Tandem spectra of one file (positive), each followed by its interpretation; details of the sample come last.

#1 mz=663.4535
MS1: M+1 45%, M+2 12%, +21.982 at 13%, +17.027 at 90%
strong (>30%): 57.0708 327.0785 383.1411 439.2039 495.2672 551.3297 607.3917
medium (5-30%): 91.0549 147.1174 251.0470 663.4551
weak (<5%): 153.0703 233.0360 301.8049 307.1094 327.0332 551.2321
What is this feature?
Low-mass fragments fit 147.1174 C11H15+, 91.0549 C7H7+, 57.0708 C4H9+. No confident formula. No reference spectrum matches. Eluted at 469 s. Collision energy 40.

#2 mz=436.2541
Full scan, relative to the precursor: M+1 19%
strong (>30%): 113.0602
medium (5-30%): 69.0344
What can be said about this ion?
Ion formula probably C20H38NO9+. Estimated probability 0.81. Eluted at 470 s. Collision energy 40.
Peak formulas, by exact mass: 69.0344 C4H5O+; 113.0602 C6H9O2+

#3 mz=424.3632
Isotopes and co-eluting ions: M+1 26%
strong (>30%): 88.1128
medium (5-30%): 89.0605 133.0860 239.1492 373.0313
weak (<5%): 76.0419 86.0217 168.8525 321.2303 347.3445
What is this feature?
Ion formula probably C22H50NO6+. Class: Organooxygen compounds. Estimated probability 0.86. Eluted at 471 s. Collision energy 40.

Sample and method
Mass spectrometer: Thermo Q Exactive HF hybrid Orbitrap
Study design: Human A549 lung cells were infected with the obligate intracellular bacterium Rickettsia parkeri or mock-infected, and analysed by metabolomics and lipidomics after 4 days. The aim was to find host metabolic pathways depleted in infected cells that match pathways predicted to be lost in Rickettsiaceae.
Run type: blank
Title: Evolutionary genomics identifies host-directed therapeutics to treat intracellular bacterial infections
